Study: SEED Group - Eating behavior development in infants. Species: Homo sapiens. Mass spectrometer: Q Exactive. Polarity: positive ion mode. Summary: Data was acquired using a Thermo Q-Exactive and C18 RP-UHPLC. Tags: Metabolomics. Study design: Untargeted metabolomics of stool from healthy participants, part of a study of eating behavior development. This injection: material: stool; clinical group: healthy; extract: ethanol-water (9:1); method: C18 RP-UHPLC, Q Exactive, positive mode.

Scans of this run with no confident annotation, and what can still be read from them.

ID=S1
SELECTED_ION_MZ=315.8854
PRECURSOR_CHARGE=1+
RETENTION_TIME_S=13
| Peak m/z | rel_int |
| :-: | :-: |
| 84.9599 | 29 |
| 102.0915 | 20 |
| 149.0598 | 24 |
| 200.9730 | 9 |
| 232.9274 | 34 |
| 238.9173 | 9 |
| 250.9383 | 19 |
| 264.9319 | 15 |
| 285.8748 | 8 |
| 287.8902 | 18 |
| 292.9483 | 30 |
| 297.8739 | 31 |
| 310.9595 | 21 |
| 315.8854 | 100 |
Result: Reads as inorganic or metal-containing ion.

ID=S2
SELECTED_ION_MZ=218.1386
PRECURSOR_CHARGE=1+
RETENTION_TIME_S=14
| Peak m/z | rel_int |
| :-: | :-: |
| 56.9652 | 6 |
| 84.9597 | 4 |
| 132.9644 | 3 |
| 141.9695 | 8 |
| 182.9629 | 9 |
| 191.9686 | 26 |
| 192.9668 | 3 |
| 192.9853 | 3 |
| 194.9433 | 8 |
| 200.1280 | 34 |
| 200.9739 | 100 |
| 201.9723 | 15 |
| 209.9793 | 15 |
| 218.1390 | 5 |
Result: The ion is C10H20NO4+. This scan alone may not settle the call. Much of the strong signal is not assigned to this ion.

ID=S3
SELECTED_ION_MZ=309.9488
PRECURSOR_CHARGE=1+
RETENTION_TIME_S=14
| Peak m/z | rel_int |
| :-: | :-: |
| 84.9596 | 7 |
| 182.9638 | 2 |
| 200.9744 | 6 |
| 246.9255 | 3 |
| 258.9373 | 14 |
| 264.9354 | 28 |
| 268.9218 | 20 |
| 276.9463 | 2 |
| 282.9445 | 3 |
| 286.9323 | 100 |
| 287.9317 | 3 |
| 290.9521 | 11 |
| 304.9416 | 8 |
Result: Reads as inorganic or metal-containing ion.

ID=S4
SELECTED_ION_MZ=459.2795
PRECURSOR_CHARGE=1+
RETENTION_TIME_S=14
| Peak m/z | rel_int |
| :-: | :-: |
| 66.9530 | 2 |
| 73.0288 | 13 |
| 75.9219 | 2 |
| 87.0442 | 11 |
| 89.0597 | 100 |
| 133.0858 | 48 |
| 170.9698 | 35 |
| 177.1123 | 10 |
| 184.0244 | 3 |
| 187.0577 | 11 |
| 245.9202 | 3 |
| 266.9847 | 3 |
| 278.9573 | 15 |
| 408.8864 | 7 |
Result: [M+H]+ of C20H42O11, probably decaethylene glycol, OCCOCCOCCOCCOCCOCCOCCOCCOCCOCCO.
Ranked candidates for C20H42O11 [M+H]+: 88% decaethylene glycol, OCCOCCOCCOCCOCCOCCOCCOCCOCCOCCO; 12% none of these
Peak formulas, by exact mass: 73.0288 = C3H5O2+; 87.0442 = C4H7O2+; 89.0597 = C4H9O2+ (piece *CCOCCO); 177.1123 = C8H17O4+ (piece *CCOCCOCCOCCO)

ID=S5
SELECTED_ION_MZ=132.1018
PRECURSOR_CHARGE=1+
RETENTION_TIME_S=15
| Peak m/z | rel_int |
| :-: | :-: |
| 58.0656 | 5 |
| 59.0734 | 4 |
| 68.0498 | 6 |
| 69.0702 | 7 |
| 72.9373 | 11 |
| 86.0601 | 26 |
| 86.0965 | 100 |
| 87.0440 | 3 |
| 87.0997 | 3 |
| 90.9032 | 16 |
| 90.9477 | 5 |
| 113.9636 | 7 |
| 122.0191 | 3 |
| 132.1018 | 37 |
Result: [M+H]+ of C6H13NO2; a weak lead is Leucine, CC(C)CC(N)C(=O)O or something close to it.
Ranked candidates for C6H13NO2 [M+H]+: 56% Leucine, CC(C)CC(N)C(=O)O; 8% Isoleucine, CCC(C)C(N)C(=O)O; 36% none of these
Peak formulas, by exact mass: 58.0656 = C3H8N+ (loss of C3H6O2); 68.0498 = C4H6N+ (loss of C2H8O2); 69.0702 = C5H9+ (loss of CH5NO2); 86.0601 = C4H8NO+ (loss of C2H6O); 86.0965 = C5H12N+ (loss of CH2O2); 132.1018 = precursor

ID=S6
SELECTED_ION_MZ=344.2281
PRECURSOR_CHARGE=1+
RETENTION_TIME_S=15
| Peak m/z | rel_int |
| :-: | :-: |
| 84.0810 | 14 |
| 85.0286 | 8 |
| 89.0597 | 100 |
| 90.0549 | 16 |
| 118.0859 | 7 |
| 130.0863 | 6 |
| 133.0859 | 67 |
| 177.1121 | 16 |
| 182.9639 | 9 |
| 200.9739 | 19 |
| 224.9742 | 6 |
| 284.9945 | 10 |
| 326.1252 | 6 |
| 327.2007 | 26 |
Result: [M+NH4]+ of C14H30O8, probably heptaethylene glycol, OCCOCCOCCOCCOCCOCCOCCO.
Ranked candidates for C14H30O8 [M+NH4]+: 89% heptaethylene glycol, OCCOCCOCCOCCOCCOCCOCCO; 11% none of these
Peak formulas, by exact mass: 85.0286 = C4H5O2+; 89.0597 = C4H9O2+ (piece *CCOCCO); 177.1121 = C8H17O4+ (piece *CCOCCOCCOCCO); 327.2007 = C14H31O8+ (loss of NH3)

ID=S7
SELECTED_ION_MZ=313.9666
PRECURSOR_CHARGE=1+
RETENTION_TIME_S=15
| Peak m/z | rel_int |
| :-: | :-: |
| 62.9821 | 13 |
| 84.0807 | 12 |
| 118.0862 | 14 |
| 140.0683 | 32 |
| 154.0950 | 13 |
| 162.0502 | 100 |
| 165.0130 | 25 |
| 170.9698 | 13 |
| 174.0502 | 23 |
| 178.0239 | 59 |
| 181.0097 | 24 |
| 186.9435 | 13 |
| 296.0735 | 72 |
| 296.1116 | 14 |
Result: By mass alone: 84.0807 C5H10N+.

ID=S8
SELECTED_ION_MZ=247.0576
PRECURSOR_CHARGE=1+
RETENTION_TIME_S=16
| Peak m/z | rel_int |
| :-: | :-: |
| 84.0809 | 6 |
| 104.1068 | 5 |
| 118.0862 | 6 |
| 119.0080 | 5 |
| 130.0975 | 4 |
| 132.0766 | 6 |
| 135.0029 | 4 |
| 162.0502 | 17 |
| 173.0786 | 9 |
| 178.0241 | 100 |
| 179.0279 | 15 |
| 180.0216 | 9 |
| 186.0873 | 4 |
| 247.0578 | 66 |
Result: By mass alone: 118.0862 C5H12NO2+, 84.0809 C5H10N+.

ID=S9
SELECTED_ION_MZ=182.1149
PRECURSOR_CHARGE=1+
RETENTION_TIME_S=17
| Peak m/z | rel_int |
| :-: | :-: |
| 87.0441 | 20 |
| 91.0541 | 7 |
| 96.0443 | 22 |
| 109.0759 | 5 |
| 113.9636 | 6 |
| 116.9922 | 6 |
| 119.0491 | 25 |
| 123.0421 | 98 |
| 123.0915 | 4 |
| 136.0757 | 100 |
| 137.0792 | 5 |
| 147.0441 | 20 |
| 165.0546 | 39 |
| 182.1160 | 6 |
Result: Ion formula probably C8H17NNaO2+.

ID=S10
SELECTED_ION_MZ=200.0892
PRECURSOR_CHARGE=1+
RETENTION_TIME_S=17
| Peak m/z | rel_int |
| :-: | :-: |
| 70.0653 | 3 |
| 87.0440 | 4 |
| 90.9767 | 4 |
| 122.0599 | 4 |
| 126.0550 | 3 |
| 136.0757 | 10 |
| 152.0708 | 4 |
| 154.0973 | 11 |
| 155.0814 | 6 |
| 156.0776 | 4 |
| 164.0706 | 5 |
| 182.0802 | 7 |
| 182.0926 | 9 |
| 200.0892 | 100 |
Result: The ion is C7H15NNaO4+. This ion alone may not settle the call.

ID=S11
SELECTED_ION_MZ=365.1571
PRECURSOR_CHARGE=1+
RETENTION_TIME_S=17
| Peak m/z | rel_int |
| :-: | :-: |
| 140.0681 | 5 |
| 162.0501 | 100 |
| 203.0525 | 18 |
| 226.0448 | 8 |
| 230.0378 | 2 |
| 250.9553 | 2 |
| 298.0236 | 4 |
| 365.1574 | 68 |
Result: The ion is C14H30KO8+. This ion alone may not settle the call.

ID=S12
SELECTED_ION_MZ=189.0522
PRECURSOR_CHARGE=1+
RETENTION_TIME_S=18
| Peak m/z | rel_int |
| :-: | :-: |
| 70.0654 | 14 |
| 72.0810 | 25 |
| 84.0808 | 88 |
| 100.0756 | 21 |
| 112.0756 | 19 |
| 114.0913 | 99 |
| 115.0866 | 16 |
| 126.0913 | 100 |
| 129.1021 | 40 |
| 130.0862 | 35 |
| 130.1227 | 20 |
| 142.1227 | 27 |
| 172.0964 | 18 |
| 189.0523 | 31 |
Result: By mass alone: 112.0756 C6H10NO+, 100.0756 C5H10NO+, 84.0808 C5H10N+, 72.0810 C4H10N+, 70.0654 C4H8N+. Often a marker: 84.0808 (lysine or pipecolate immonium); isomers are possible.

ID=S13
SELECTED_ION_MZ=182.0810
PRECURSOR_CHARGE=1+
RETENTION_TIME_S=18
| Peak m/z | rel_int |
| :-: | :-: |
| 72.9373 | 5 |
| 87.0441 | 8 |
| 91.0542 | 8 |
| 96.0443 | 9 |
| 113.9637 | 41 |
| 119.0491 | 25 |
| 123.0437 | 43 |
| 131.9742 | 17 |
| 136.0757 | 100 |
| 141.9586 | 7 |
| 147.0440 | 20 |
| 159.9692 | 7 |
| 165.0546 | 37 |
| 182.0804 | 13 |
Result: Tentatively Tyrosine, NC(Cc1ccc(O)cc1)C(=O)O (C9H11NO3, [M+H]+).
Ranked candidates for C9H11NO3 [M+H]+: 70% Tyrosine, NC(Cc1ccc(O)cc1)C(=O)O; 30% none of these
Peak formulas, by exact mass: 87.0441 = C4H7O2+ (loss of C5H5NO); 91.0542 = C7H7+ (loss of C2H5NO3); 96.0443 = C5H6NO+ (loss of C4H6O2); 119.0491 = C8H7O+ (loss of CH5NO2); 123.0437 = C7H7O2+ (loss of C2H5NO); 136.0757 = C8H10NO+ (loss of CH2O2); 147.0440 = C9H7O2+ (loss of H2O + NH3); 165.0546 = C9H9O3+ (loss of NH3); 182.0804 = precursor

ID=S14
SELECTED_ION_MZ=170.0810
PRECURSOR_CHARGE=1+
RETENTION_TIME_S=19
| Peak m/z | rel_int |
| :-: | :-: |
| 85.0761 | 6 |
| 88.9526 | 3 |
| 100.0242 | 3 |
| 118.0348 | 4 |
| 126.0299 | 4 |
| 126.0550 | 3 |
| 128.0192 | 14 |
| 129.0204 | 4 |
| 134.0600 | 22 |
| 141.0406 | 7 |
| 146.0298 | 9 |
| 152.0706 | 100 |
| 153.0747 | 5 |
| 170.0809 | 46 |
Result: [M+H]+ of C8H11NO3, probably pyridoxine, Cc1ncc(CO)c(CO)c1O.
Ranked candidates for C8H11NO3 [M+H]+: 75% pyridoxine, Cc1ncc(CO)c(CO)c1O; 25% none of these
Peak formulas, by exact mass: 134.0600 = C8H8NO+ (loss of 2 H2O); 152.0706 = C8H10NO2+ (loss of H2O); 170.0809 = precursor

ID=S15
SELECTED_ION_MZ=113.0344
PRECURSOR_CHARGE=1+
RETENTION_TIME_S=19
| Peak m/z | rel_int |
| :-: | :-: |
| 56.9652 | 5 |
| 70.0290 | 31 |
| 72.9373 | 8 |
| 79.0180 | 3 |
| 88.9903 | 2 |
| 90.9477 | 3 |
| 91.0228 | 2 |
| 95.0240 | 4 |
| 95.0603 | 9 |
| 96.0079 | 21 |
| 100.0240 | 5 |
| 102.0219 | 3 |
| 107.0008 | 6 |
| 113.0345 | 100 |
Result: [M+H]+ of C4H4N2O2, probably Uracil, O=c1cc[nH]c(=O)[nH]1.
Ranked candidates for C4H4N2O2 [M+H]+: 75% Uracil, O=c1cc[nH]c(=O)[nH]1; 25% none of these
Peak formulas, by exact mass: 70.0290 = C3H4NO+ (loss of HNCO); 95.0240 = C4H3N2O+ (loss of H2O); 96.0079 = C4H2NO2+ (loss of NH3); 113.0345 = precursor

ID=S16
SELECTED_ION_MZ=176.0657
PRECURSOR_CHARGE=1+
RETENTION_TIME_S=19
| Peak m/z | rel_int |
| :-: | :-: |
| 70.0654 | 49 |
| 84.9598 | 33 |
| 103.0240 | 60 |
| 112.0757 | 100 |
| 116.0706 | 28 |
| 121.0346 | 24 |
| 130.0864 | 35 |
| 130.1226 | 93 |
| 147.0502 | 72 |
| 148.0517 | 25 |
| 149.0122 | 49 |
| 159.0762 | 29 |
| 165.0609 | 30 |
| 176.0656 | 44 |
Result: No confident match or formula.

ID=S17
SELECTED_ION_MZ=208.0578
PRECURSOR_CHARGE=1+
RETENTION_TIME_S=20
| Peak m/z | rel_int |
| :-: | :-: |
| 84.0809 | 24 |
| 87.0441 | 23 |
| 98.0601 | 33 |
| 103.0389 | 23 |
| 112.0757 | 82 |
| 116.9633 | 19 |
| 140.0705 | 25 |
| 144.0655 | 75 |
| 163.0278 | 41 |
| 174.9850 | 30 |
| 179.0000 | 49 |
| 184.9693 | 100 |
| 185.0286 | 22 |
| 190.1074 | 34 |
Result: The ion is C8H11NNaO4+. This ion alone may not settle the call. Much of the strong signal is not assigned to this ion.

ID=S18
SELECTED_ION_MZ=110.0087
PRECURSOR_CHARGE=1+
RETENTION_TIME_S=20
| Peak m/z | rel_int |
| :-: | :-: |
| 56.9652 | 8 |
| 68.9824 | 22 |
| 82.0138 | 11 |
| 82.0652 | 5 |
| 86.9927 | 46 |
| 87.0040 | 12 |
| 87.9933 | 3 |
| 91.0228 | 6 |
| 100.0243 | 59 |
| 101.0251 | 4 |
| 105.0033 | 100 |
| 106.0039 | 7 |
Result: Likely magnesium adduct ion: MgC3H4NO2+.

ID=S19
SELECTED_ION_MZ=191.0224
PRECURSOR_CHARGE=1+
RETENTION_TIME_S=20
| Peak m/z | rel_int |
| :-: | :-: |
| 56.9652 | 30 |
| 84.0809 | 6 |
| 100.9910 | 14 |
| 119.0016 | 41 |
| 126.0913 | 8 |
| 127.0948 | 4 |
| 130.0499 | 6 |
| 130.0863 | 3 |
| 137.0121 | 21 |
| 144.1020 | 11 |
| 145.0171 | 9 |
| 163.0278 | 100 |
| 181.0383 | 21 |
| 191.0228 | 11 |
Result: Likely calcium adduct ion: CaC5H11O5+.

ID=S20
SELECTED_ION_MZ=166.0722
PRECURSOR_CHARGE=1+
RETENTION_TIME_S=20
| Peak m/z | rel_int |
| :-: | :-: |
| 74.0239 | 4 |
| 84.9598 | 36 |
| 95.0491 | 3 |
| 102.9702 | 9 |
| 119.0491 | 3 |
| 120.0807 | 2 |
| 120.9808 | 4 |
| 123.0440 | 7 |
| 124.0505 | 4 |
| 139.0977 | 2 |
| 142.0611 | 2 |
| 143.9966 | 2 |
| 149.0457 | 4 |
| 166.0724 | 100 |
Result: Ion C6H8N5O+, likely [M+H]+ of C6H7N5O; structure open.

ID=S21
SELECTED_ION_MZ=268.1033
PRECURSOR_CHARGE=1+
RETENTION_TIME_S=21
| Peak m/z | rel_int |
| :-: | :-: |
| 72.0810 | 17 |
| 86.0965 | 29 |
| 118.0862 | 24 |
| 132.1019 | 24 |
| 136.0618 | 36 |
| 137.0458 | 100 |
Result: [M+H]+ of C10H13N5O4, probably Adenosine, Nc1ncnc2c1ncn2C1OC(CO)C(O)C1O.
Ranked candidates for C10H13N5O4 [M+H]+: 74% Adenosine, Nc1ncnc2c1ncn2C1OC(CO)C(O)C1O; 26% none of these
Peak formulas, by exact mass: 72.0810 = C4H10N+; 136.0618 = C5H6N5+ protonated adenine; 137.0458 = C5H5N4O+

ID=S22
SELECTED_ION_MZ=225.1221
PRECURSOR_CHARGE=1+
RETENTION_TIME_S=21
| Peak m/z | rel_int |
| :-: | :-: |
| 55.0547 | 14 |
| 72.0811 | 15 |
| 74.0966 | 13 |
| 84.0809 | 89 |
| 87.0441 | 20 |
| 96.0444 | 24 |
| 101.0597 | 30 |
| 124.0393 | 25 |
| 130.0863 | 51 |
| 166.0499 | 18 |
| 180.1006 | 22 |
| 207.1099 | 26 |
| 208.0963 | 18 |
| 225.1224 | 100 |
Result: Ion C11H17N2O3+, likely [M+H]+ of C11H16N2O3; structure open.
Ranked candidates for C11H16N2O3 [M+H]+: 17% NC(CCCCN=Cc1ccco1)C(=O)O (in silico); 4% 6-amino-2-(2-methylidene-5-oxopyrrol-1-yl)hexanoic acid, C=C1C=CC(=O)N1C(CCCCN)C(=O)O; 79% none of these
Peak formulas, by exact mass: 55.0547 = C4H7+; 72.0811 = C4H10N+; 74.0966 = C4H12N+; 84.0809 = C5H10N+; 87.0441 = C4H7O2+; 96.0444 = C5H6NO+; 101.0597 = C5H9O2+; 124.0393 = C6H6NO2+; 130.0863 = C6H12NO2+ (loss of C5H5NO); 166.0499 = C8H8NO3+ (loss of C3H9N); 208.0963 = C11H14NO3+ (loss of NH3); 225.1224 = precursor

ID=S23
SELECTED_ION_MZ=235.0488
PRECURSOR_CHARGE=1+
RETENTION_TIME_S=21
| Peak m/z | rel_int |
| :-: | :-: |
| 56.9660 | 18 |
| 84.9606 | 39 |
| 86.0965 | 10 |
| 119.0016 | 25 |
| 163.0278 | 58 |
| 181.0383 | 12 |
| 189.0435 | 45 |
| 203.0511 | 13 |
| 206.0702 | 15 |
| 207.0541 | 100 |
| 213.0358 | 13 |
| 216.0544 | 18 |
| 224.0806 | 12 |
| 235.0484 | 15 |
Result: Reads as metal adduct ion. This scan alone may not settle the call.

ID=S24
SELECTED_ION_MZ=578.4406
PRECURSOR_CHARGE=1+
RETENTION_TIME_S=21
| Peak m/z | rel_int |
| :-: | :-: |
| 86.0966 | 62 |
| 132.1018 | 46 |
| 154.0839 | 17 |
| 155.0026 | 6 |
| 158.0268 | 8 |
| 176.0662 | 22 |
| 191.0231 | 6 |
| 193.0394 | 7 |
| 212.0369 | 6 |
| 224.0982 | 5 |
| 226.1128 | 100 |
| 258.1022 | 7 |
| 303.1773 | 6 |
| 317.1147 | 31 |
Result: By mass alone: 132.1018 C6H14NO2+, 86.0966 C5H12N+. Often a marker: 86.0966 (leucine or isoleucine immonium); isomers are possible.

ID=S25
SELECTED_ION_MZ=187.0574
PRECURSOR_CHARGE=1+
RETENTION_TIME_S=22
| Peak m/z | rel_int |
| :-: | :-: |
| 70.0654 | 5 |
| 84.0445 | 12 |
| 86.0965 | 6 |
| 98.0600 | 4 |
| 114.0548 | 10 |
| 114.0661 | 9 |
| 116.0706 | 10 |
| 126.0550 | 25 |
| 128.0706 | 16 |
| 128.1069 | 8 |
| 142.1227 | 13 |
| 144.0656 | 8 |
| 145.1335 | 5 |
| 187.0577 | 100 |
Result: By mass alone: 114.0661 C4H8N3O+, 114.0548 C5H8NO2+, 84.0445 C4H6NO+. Often a marker: 84.0445 (glutamate or glutamine fragment); isomers are possible.

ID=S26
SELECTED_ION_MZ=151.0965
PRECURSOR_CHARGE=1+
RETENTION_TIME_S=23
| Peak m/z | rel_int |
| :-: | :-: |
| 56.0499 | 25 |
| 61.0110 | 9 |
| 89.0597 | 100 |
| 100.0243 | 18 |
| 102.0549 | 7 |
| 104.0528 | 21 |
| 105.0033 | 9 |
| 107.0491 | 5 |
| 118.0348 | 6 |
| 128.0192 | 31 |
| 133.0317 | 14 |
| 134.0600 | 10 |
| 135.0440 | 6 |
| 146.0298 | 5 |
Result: Tentatively Triethylene glycol, OCCOCCOCCO (C6H14O4, [M+H]+).

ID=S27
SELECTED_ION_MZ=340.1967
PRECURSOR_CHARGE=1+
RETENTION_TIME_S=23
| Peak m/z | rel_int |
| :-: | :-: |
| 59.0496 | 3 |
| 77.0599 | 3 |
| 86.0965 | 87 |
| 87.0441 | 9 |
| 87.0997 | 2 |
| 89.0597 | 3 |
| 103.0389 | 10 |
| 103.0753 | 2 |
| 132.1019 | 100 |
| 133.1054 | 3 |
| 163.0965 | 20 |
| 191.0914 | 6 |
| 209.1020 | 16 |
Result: Ion formula probably C14H30NO8+.
Peak formulas, by exact mass: 86.0965 = C5H12N+; 87.0441 = C4H7O2+; 103.0389 = C4H7O3+; 132.1019 = C6H14NO2+; 163.0965 = C7H15O4+; 191.0914 = C8H15O5+; 209.1020 = C8H17O6+

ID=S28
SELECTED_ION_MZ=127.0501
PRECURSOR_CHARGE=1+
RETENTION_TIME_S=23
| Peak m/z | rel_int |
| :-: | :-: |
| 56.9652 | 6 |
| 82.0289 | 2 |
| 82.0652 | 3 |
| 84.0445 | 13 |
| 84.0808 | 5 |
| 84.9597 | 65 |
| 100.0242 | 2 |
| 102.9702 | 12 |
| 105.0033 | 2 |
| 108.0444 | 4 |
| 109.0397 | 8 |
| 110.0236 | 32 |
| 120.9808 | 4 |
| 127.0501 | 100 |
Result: [M+H]+ of C5H6N2O2, probably Thymine, Cc1cnc(O)nc1O.

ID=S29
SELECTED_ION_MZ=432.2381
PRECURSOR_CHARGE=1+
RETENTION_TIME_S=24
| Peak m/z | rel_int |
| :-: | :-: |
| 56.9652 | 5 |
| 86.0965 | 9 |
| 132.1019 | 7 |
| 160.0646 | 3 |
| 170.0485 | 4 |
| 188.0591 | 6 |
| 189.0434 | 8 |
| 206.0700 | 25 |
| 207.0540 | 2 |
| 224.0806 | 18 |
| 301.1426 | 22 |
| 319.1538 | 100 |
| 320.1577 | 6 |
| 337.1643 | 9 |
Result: By mass alone: 132.1019 C6H14NO2+, 86.0965 C5H12N+.
